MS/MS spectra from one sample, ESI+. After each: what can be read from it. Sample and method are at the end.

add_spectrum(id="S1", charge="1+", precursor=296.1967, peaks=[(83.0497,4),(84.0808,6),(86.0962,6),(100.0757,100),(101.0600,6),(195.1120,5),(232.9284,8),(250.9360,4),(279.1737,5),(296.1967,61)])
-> Best ion formula, uncertain: C15H26N3O3+. Another ion of the same compound would help confirm this. tR 1.2 min.
Assigned peaks: 84.0808 C5H10N+ | 86.0962 C5H12N+ | 100.0757 C5H10NO+ | 101.0600 C5H9O2+ | 296.1967 C15H26N3O3+ (precursor)

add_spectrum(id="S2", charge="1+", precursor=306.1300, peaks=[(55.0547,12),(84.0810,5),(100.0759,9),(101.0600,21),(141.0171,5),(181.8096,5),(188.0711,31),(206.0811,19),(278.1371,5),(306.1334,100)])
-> Low-mass fragments fit 101.0600 C5H9O2+, 100.0759 C5H10NO+, 84.0810 C5H10N+, 55.0547 C4H7+. No formula scored well. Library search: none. tR 1.2 min.

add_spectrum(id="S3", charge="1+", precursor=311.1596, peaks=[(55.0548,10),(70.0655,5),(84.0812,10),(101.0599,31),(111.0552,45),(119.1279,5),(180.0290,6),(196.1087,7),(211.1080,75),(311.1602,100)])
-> Tentative formulas, best first: C15H23N2O5+, score 0.75. If right, neutral C15H22N2O5, [M+H]+. Assuming C15H23N2O5+: peaks explained: 211.1080 C10H15N2O3+, 180.0290 C8H6NO4+, 111.0552 C5H7N2O+, 101.0599 C5H9O2+, 84.0812 C5H10N+, 70.0655 C4H8N+, 55.0548 C4H7+. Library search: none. tR 1.0 min.

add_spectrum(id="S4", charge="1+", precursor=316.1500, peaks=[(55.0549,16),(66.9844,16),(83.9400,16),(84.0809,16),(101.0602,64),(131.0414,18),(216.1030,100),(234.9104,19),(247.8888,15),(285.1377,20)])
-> Low-mass fragments fit 101.0602 C5H9O2+, 84.0809 C5H10N+, 55.0549 C4H7+. No formula scored well. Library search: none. tR 1.2 min.

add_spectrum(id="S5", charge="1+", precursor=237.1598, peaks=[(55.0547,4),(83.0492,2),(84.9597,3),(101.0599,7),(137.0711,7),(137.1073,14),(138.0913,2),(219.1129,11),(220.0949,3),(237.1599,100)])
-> Best ion formula, uncertain: C13H21N2O2+. This scan alone may not settle the call. tR 1.3 min.
Assigned peaks: 55.0547 C4H7+ | 83.0492 C5H7O+ | 101.0599 C5H9O2+ | 137.0711 C7H9N2O+ | 137.1073 C8H13N2+ | 138.0913 C8H12NO+ | 237.1599 C13H21N2O2+ (precursor)

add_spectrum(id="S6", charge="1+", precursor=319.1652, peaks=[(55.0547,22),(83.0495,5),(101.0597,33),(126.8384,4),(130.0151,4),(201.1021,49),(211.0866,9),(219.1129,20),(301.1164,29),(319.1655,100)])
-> Low-mass fragments fit 101.0597 C5H9O2+, 83.0495 C5H7O+, 55.0547 C4H7+. No formula scored well. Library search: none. tR 1.0 min.

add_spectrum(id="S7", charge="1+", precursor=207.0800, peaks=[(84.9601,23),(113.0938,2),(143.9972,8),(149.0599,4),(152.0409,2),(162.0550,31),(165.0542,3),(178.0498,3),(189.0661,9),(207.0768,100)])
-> Probably not a sample metabolite as such: calcium adduct ion, CaC9H15N2O+. tR 1.1 min.

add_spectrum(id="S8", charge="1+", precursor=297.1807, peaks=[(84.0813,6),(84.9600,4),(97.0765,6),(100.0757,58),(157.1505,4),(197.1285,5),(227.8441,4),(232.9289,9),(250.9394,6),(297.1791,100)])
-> Low-mass fragments fit 100.0757 C5H10NO+, 97.0765 C5H9N2+, 84.0813 C5H10N+. Tentative formulas, best first: C15H25N2O4+, score 0.33. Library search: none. tR 1.2 min.

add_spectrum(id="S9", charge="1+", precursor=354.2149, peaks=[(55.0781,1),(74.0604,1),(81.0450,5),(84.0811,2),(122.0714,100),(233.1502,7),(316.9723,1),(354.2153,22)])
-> Low-mass fragments fit 122.0714 C6H8N3+, 81.0450 C4H5N2+. No formula scored well. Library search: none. tR 1.2 min.

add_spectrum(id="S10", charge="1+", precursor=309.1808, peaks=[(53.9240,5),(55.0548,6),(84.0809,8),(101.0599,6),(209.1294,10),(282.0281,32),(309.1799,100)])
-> Best ion formula, uncertain: C16H25N2O4+. This spectrum alone may not be enough to confirm it. tR 1.6 min.

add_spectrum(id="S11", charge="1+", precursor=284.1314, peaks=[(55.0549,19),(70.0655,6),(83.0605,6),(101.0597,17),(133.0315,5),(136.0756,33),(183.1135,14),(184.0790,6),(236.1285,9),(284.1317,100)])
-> Neutral losses: CH4S to 236.1285. Tentative formulas, best first: C14H22NO3S+, score 0.62. If right, neutral C14H21NO3S, [M+H]+. Assuming C14H22NO3S+: peaks explained: 236.1285 C13H18NO3+, 184.0790 C9H14NOS+, 136.0756 C8H10NO+, 133.0315 C5H9O2S+, 101.0597 C5H9O2+, 70.0655 C4H8N+, 55.0549 C4H7+. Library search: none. tR 1.1 min.

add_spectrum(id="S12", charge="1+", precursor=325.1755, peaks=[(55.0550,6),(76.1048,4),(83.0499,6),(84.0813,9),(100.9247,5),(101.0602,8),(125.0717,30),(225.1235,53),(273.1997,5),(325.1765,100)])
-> Ion C16H25N2O5+, likely [M+H]+ of C16H24N2O5; structure open. This scan alone may not settle the call. tR 1.0 min.
Assigned peaks: 55.0550 C4H7+ | 83.0499 C5H7O+ | 84.0813 C5H10N+ | 101.0602 C5H9O2+ | 125.0717 C6H9N2O+ | 225.1235 C11H17N2O3+ | 325.1765 C16H25N2O5+ (precursor)

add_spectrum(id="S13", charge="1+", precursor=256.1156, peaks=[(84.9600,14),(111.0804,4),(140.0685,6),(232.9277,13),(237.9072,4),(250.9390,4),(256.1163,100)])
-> Composition C10H19NNaO5+; not identified further. Another ion of the same compound would help confirm this. tR 1.8 min.

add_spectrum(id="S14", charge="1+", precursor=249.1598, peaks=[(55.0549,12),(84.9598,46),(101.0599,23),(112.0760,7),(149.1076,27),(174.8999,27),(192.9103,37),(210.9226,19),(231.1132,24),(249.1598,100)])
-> Best ion formula, uncertain: C14H21N2O2+. Another ion of the same compound would help confirm this. tR 1.0 min.

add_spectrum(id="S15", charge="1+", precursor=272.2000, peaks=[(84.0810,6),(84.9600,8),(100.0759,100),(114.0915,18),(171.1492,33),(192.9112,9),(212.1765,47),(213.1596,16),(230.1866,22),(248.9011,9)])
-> Low-mass fragments fit 114.0915 C6H12NO+, 100.0759 C5H10NO+, 84.0810 C5H10N+. No formula scored well. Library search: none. tR 1.0 min.

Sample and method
Species: Rattus norvegicus
Mass spectrometer: Q Exactive
Preparation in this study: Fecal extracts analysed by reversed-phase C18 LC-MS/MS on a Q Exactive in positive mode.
Sample metadata: material: feces; treatment: prebiotic diet
Project: ONR Primary - Rat - fecal
Keywords: ONR, Stool, metabolomics, sleep, GNPS
Repository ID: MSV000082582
